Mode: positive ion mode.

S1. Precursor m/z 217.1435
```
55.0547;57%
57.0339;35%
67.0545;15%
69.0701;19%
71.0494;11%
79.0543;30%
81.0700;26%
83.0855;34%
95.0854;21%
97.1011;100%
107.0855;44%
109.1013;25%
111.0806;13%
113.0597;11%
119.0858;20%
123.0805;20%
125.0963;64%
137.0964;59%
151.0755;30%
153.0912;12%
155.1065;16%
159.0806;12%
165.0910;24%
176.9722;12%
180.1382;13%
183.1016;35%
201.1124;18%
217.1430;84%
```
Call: Tentatively the lipid MG 8:1 (C11H20O4, [M+H]+). (p = 0.50). Eluted at 2.6 min.
Assigned peaks: m/z 55.0547 C4H7+ | m/z 57.0339 C3H5O+ | m/z 67.0545 C5H7+ | m/z 69.0701 C5H9+ | m/z 71.0494 C4H7O+ | m/z 79.0543 C6H7+ | m/z 81.0700 C6H9+ | m/z 83.0855 C6H11+ | m/z 95.0854 C7H11+ | m/z 97.1011 C7H13+ | m/z 107.0855 C8H11+ | m/z 109.1013 C8H13+ | m/z 111.0806 C7H11O+ | m/z 113.0597 C6H9O2+ | m/z 119.0858 C9H11+ (loss of C2H10O4) | m/z 123.0805 C8H11O+ (loss of C3H10O3) | m/z 125.0963 C8H13O+ (loss of C3H8O3) | m/z 137.0964 C9H13O+ (loss of C2H8O3) | m/z 151.0755 C9H11O2+ (loss of C2H10O2) | m/z 153.0912 C9H13O2+ (loss of C2H8O2) | m/z 155.1065 C9H15O2+ (loss of C2H6O2) | m/z 165.0910 C10H13O2+ (loss of CH8O2) | m/z 183.1016 C10H15O3+ (loss of CH6O) | m/z 201.1124 C10H17O4+ (loss of CH4) | m/z 217.1430 C11H21O4+ (precursor)

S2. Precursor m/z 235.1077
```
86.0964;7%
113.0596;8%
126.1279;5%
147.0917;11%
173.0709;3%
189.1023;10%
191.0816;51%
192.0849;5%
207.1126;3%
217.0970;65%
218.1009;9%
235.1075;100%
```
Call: [M+H]+ of C12H14N2O3; best candidate, uncertain: 4-(2-hydroxyethyl)-6,7-dimethyl-1H-quinoxaline-2,3-dione, Cc1cc2[nH]c(=O)c(=O)n(CCO)c2cc1C. (p = 0.54). Eluted at 2.8 min.
Possible structures for C12H14N2O3 [M+H]+ (probability): 4-(2-hydroxyethyl)-6,7-dimethyl-1H-quinoxaline-2,3-dione, Cc1cc2[nH]c(=O)c(=O)n(CCO)c2cc1C: 0.54 | none of these: 0.46
Assigned peaks: m/z 113.0596 C6H9O2+ | m/z 147.0917 C9H11N2+ (loss of C3H4O3) | m/z 173.0709 C10H9N2O+ (loss of C2H6O2) | m/z 189.1023 C11H13N2O+ (loss of CH2O2) | m/z 191.0816 C10H11N2O2+ (loss of C2H4O) | m/z 207.1126 C11H15N2O2+ (loss of CO) | m/z 217.0970 C12H13N2O2+ (loss of H2O) | m/z 235.1075 C12H15N2O3+ (precursor)

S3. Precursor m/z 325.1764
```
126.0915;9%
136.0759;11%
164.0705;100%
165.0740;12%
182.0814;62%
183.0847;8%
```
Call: Tentative composition C16H25N2O5+. This scan alone may not settle the call. (p = 0.72). Eluted at 2.7 min.
Assigned peaks: m/z 126.0915 C7H12NO+ | m/z 136.0759 C8H10NO+ | m/z 164.0705 C9H10NO2+ | m/z 182.0814 C9H12NO3+

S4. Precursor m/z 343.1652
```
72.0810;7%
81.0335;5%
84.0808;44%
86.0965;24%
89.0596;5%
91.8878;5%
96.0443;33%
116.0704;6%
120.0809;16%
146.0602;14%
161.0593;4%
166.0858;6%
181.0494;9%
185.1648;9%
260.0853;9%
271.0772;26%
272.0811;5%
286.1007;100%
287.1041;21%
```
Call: By mass alone: 120.0809 C8H10N+, 116.0704 C5H10NO2+, 96.0443 C5H6NO+, 89.0596 C4H9O2+, 86.0965 C5H12N+, 84.0808 C5H10N+, 72.0810 C4H10N+. Possible markers: 120.0809 (phenylalanine immonium), 86.0965 (leucine or isoleucine immonium), 84.0808 (lysine or pipecolate immonium). Formula: undetermined. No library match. Eluted at 2.6 min.

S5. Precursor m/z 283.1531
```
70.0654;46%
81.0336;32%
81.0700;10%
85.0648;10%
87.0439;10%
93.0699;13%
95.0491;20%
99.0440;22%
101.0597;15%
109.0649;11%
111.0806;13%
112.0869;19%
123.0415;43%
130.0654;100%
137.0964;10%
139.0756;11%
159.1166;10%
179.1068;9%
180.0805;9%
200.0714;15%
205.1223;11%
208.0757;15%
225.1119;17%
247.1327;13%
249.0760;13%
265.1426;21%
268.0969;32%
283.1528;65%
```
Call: Mass differences fit H2O to 265.1426, 2 H2O to 247.1327. By mass alone: 159.1166 C12H15+, 139.0756 C8H11O2+, 137.0964 C9H13O+, 130.0654 C9H8N+, 112.0869 C5H10N3+, 111.0806 C7H11O+, 109.0649 C7H9O+, 101.0597 C5H9O2+, 99.0440 C5H7O2+, 95.0491 C6H7O+, 93.0699 C7H9+, 87.0439 C4H7O2+, 85.0648 C5H9O+, 81.0700 C6H9+, 81.0336 C5H5O+, 70.0654 C4H8N+. Possible markers: 130.0654 (indole methylene), 70.0654 (proline immonium). Formula: undetermined. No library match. Eluted at 2.7 min.

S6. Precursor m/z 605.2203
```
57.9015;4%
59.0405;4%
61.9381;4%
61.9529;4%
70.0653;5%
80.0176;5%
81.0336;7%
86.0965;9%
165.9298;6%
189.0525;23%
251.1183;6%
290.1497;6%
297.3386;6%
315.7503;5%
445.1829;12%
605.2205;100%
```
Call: By mass alone: 86.0965 C5H12N+, 81.0336 C5H5O+, 70.0653 C4H8N+. Possible markers: 86.0965 (leucine or isoleucine immonium), 70.0653 (proline immonium). Formula: undetermined. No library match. Eluted at 2.7 min.

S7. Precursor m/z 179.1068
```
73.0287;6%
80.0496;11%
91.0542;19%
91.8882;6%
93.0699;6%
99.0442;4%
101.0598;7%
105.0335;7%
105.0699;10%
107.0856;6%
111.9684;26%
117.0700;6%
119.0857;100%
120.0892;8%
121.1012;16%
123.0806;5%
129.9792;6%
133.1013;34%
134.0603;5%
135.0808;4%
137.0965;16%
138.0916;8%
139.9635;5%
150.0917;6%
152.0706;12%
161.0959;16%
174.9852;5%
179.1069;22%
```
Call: Ion C11H15O2+, likely [M+H]+ of C11H14O2; structure open. (p = 0.73). Eluted at 2.7 min.
Assigned peaks: m/z 73.0287 C3H5O2+ | m/z 91.0542 C7H7+ (loss of C4H8O2) | m/z 93.0699 C7H9+ (loss of C4H6O2) | m/z 99.0442 C5H7O2+ (loss of C6H8) | m/z 101.0598 C5H9O2+ (loss of C6H6) | m/z 105.0335 C7H5O+ (loss of C4H10O) | m/z 105.0699 C8H9+ (loss of C3H6O2) | m/z 107.0856 C8H11+ (loss of C3H4O2) | m/z 117.0700 C9H9+ (loss of C2H6O2) | m/z 119.0857 C9H11+ (loss of C2H4O2) | m/z 121.1012 C9H13+ (loss of C2H2O2) | m/z 123.0806 C8H11O+ (loss of C3H4O) | m/z 133.1013 C10H13+ (loss of CH2O2) | m/z 135.0808 C9H11O+ (loss of C2H4O) | m/z 137.0965 C9H13O+ (loss of C2H2O) | m/z 161.0959 C11H13O+ (loss of H2O) | m/z 179.1069 C11H15O2+ (precursor)

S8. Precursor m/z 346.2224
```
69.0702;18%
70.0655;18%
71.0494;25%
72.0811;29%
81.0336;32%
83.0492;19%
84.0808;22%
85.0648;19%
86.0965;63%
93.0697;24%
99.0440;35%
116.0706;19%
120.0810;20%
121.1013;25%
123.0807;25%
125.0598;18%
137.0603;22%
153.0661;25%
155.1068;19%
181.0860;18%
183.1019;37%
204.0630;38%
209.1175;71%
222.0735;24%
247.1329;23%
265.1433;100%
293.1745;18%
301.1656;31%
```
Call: Tentative composition C17H32NO6+. This scan alone may not settle the call. (p = 0.79). Eluted at 2.7 min.
Assigned peaks: m/z 69.0702 C5H9+ | m/z 70.0655 C4H8N+ | m/z 71.0494 C4H7O+ | m/z 72.0811 C4H10N+ | m/z 81.0336 C5H5O+ | m/z 83.0492 C5H7O+ | m/z 84.0808 C5H10N+ | m/z 85.0648 C5H9O+ | m/z 86.0965 C5H12N+ | m/z 93.0697 C7H9+ | m/z 99.0440 C5H7O2+ | m/z 116.0706 C5H10NO2+ | m/z 120.0810 C8H10N+ | m/z 121.1013 C9H13+ | m/z 123.0807 C8H11O+ | m/z 125.0598 C7H9O2+ | m/z 137.0603 C8H9O2+ | m/z 155.1068 C9H15O2+ | m/z 181.0860 C10H13O3+ | m/z 183.1019 C10H15O3+ | m/z 247.1329 C15H19O3+ (loss of C2H13NO3) | m/z 265.1433 C15H21O4+ (loss of C2H11NO2) | m/z 293.1745 C17H25O4+ (loss of 2 H2O + NH3) | m/z 301.1656 C15H25O6+ (loss of C2H7N)

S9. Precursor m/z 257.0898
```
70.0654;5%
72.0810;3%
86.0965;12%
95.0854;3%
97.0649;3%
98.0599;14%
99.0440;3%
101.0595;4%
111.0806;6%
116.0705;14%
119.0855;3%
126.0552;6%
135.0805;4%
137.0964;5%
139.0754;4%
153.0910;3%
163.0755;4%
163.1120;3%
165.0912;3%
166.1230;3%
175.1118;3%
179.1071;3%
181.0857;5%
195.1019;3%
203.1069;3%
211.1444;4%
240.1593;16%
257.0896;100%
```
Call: Tentative composition C12H14N2NaO3+. This ion alone may not settle the call. (p = 0.82). Eluted at 2.8 min.
Assigned peaks: m/z 70.0654 C4H8N+ | m/z 72.0810 C4H10N+ | m/z 95.0854 C7H11+ | m/z 97.0649 C6H9O+ | m/z 98.0599 C5H8NO+ | m/z 99.0440 C5H7O2+ | m/z 101.0595 C5H9O2+ | m/z 111.0806 C7H11O+ | m/z 116.0705 C5H10NO2+ | m/z 119.0855 C9H11+ | m/z 126.0552 C6H8NO2+ | m/z 135.0805 C9H11O+ | m/z 137.0964 C9H13O+ | m/z 139.0754 C8H11O2+ | m/z 153.0910 C9H13O2+ | m/z 163.0755 C10H11O2+ (loss of C2H3N2NaO) | m/z 165.0912 C10H13O2+ (loss of C2HN2NaO) | m/z 181.0857 C10H13O3+ (loss of C2HN2Na) | m/z 257.0896 C12H14N2NaO3+ (precursor)

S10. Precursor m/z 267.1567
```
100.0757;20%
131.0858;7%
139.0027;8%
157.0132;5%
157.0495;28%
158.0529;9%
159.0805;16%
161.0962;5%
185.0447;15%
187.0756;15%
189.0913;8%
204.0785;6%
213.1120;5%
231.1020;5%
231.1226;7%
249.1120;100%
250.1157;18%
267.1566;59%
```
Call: Tentative composition C13H24NaO4+. This scan alone may not settle the call. Much of the strong signal is not assigned to this ion. Eluted at 2.6 min.

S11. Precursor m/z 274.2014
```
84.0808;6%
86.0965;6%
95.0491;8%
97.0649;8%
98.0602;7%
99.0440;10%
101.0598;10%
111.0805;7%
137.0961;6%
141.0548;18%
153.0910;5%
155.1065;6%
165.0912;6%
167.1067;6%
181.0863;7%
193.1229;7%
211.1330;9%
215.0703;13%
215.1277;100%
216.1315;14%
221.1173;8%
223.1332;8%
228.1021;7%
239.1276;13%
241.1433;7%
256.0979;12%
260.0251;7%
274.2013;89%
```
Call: Tentative composition C14H28NO4+. (p = 0.59). Eluted at 2.6 min.
Assigned peaks: m/z 84.0808 C5H10N+ | m/z 86.0965 C5H12N+ | m/z 95.0491 C6H7O+ | m/z 97.0649 C6H9O+ | m/z 98.0602 C5H8NO+ | m/z 99.0440 C5H7O2+ | m/z 101.0598 C5H9O2+ | m/z 111.0805 C7H11O+ | m/z 137.0961 C9H13O+ | m/z 141.0548 C7H9O3+ | m/z 155.1065 C9H15O2+ | m/z 193.1229 C12H17O2+ (loss of C2H11NO2) | m/z 211.1330 C12H19O3+ (loss of C2H9NO) | m/z 215.1277 C11H19O4+ (loss of C3H9N) | m/z 274.2013 C14H28NO4+ (precursor)

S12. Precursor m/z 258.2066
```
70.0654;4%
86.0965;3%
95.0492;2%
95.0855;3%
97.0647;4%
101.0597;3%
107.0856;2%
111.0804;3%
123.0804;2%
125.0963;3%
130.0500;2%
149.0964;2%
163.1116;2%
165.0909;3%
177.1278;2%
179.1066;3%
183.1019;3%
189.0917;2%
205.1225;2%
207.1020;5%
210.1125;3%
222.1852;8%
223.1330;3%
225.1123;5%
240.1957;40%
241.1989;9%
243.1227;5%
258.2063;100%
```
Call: Ion C14H28NO3+, likely [M+H]+ of C14H27NO3; structure open. (p = 0.73). Eluted at 2.5 min.
Assigned peaks: m/z 70.0654 C4H8N+ | m/z 86.0965 C5H12N+ | m/z 95.0492 C6H7O+ | m/z 95.0855 C7H11+ | m/z 97.0647 C6H9O+ | m/z 101.0597 C5H9O2+ | m/z 107.0856 C8H11+ | m/z 111.0804 C7H11O+ | m/z 123.0804 C8H11O+ | m/z 125.0963 C8H13O+ | m/z 130.0500 C5H8NO3+ | m/z 163.1116 C11H15O+ (loss of C3H13NO2) | m/z 177.1278 C12H17O+ (loss of C2H11NO2) | m/z 222.1852 C14H24NO+ (loss of 2 H2O) | m/z 240.1957 C14H26NO2+ (loss of H2O) | m/z 258.2063 C14H28NO3+ (precursor)

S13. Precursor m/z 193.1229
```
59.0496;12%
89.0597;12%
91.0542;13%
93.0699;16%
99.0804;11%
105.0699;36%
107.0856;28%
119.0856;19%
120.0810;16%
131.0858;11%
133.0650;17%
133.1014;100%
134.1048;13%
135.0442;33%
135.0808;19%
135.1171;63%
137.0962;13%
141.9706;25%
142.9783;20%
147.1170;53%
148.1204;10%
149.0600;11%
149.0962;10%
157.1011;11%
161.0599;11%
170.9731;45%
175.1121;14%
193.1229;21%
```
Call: Mass differences fit H2O to 175.1121, 2 H2O to 157.1011, CH2O2 to 147.1170, C2H4O2 to 133.1014. Tentative formulas, best first: C12H17O2+ 0.67. If C12H17O2+: fragments: 175.1121 C12H15O+, 157.1011 C12H13+, 149.0962 C10H13O+, 149.0600 C9H9O2+, 147.1170 C11H15+, 137.0962 C9H13O+, 135.1171 C10H15+, 135.0808 C9H11O+, 135.0442 C8H7O2+, 133.1014 C10H13+, 133.0650 C9H9O+, 131.0858 C10H11+, 119.0856 C9H11+, 107.0856 C8H11+, 105.0699 C8H9+, 99.0804 C6H11O+, 93.0699 C7H9+, 91.0542 C7H7+, 59.0496 C3H7O+. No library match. Eluted at 2.6 min.

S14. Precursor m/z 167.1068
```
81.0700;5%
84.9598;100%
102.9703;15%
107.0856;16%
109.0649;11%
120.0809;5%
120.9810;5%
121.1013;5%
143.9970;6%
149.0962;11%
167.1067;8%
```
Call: Ion C10H15O2+, likely [M+H]+ of C10H14O2; structure open. Much of the strong signal is not assigned to this ion. Eluted at 2.7 min.

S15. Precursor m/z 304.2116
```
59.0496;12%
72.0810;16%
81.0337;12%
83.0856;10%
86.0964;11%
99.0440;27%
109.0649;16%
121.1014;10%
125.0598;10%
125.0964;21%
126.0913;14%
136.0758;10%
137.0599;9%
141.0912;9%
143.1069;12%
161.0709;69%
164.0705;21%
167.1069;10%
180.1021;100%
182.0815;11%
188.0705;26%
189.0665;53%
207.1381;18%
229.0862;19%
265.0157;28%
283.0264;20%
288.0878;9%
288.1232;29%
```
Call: The ion is C15H30NO5+. This scan alone may not settle the call. Much of the strong signal is not assigned to this ion. Eluted at 2.7 min.

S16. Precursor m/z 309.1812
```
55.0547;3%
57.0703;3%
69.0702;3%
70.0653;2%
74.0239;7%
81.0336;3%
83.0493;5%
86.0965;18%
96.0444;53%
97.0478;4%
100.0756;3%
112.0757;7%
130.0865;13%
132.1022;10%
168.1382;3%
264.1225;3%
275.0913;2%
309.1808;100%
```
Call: Tentative composition C16H25N2O4+. (p = 0.71). Eluted at 2.5 min.
Assigned peaks: m/z 55.0547 C4H7+ | m/z 57.0703 C4H9+ | m/z 69.0702 C5H9+ | m/z 70.0653 C4H8N+ | m/z 74.0239 C2H4NO2+ | m/z 81.0336 C5H5O+ | m/z 83.0493 C5H7O+ | m/z 86.0965 C5H12N+ | m/z 96.0444 C5H6NO+ | m/z 100.0756 C5H10NO+ | m/z 112.0757 C6H10NO+ | m/z 130.0865 C6H12NO2+ | m/z 132.1022 C6H14NO2+ | m/z 168.1382 C10H18NO+ | m/z 264.1225 C14H18NO4+ (loss of C2H7N) | m/z 309.1808 C16H25N2O4+ (precursor)

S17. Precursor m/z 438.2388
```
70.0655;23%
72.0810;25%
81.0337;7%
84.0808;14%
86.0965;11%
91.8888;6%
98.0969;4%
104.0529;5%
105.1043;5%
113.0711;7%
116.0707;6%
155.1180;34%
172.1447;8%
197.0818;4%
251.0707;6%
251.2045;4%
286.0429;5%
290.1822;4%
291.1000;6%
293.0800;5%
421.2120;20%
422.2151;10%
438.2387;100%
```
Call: Tentatively Lunarine, O=C1CCC23C=CC(=O)NCCCCNCCCNC(=O)C=Cc4ccc(c2c4)OC3C1 or a related isomer (C25H31N3O4, [M+H]+). (p = 0.66). Eluted at 2.6 min.
Possible structures for C25H31N3O4 [M+H]+ (probability): Lunarine, O=C1CCC23C=CC(=O)NCCCCNCCCNC(=O)C=Cc4ccc(c2c4)OC3C1: 0.36 | O=C1CCC23C=CC(=O)NCCCNCCCCNC(=O)C=Cc4ccc(c2c4)OC3C1: 0.11 | none of these: 0.53
Assigned peaks: m/z 70.0655 C4H8N+ | m/z 72.0810 C4H10N+ | m/z 81.0337 C5H5O+ | m/z 84.0808 C5H10N+ | m/z 86.0965 C5H12N+ | m/z 98.0969 C6H12N+ | m/z 113.0711 C5H9N2O+ | m/z 116.0707 C5H10NO2+ | m/z 155.1180 C8H15N2O+ | m/z 172.1447 C8H18N3O+ | m/z 197.0818 C10H13O4+ | m/z 251.0707 C16H11O3+ | m/z 291.1000 C17H13N3O2+• | m/z 421.2120 C25H29N2O4+ (loss of NH3) | m/z 438.2387 C25H32N3O4+ (precursor)

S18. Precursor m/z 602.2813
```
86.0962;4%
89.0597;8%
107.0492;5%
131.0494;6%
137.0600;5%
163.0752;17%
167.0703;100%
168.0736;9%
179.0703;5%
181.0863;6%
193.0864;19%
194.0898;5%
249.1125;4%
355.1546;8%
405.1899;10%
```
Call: Tentatively COc1cc(CC(CO)C(COC2OC(CO)C(O)C(O)C2O)Cc2cc(OC)c(O)c(OC)c2)cc(OC)c1O or a related isomer (C28H40O13, [M+NH4]+). Likely class: Lignan glycosides. (p = 0.50). Eluted at 2.8 min.
Possible structures for C28H40O13 [M+NH4]+ (probability): COc1cc(CC(CO)C(COC2OC(CO)C(O)C(O)C2O)Cc2cc(OC)c(O)c(OC)c2)cc(OC)c1O: 0.23 | COCC(Cc1cc(OC)c(O)c(OC)c1)C(COC1OC(CO)C(O)C(O)C1O)Cc1cc(O)c(O)c(OC)c1: 0.04 | COc1cc(CC(CO)C(CO)Cc2cc(OC)c(OC3OC(CO)C(O)C(O)C3O)c(OC)c2)cc(OC)c1O: 0.03 | none of these: 0.70
Assigned peaks: m/z 89.0597 C4H9O2+ | m/z 107.0492 C7H7O+ | m/z 131.0494 C9H7O+ | m/z 137.0600 C8H9O2+ | m/z 163.0752 C10H11O2+ | m/z 167.0703 C9H11O3+ | m/z 179.0703 C10H11O3+ | m/z 181.0863 C10H13O3+ | m/z 193.0864 C11H13O3+ | m/z 249.1125 C14H17O4+ | m/z 405.1899 C22H29O7+

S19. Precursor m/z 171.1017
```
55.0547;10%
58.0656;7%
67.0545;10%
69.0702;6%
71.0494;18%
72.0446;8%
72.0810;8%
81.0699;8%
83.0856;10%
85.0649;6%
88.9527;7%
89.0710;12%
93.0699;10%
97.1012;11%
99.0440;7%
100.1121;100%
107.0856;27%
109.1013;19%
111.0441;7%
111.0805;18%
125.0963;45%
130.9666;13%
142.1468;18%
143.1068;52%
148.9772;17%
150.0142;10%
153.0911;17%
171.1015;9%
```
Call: Ion C9H15O3+, likely [M+H]+ of C9H14O3; structure open. (p = 0.94). Eluted at 2.6 min.
Assigned peaks: m/z 55.0547 C4H7+ | m/z 67.0545 C5H7+ | m/z 69.0702 C5H9+ | m/z 71.0494 C4H7O+ | m/z 81.0699 C6H9+ (loss of C3H6O3) | m/z 83.0856 C6H11+ (loss of C3H4O3) | m/z 85.0649 C5H9O+ (loss of C4H6O2) | m/z 93.0699 C7H9+ (loss of C2H6O3) | m/z 97.1012 C7H13+ (loss of C2H2O3) | m/z 99.0440 C5H7O2+ (loss of C4H8O) | m/z 107.0856 C8H11+ (loss of CH2O2 + H2O) | m/z 109.1013 C8H13+ (loss of CH2O3) | m/z 111.0441 C6H7O2+ (loss of C3H8O) | m/z 111.0805 C7H11O+ (loss of C2H4O2) | m/z 125.0963 C8H13O+ (loss of CH2O2) | m/z 143.1068 C8H15O2+ (loss of CO) | m/z 153.0911 C9H13O2+ (loss of H2O) | m/z 171.1015 C9H15O3+ (precursor)

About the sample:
Organism or sample type: Homo sapiens
Acquired on: Q Exactive
Method: positive mode, Q Exactive
Clinical group: schizophrenia
Material: stool
Dataset: Schizophrenia and aging study
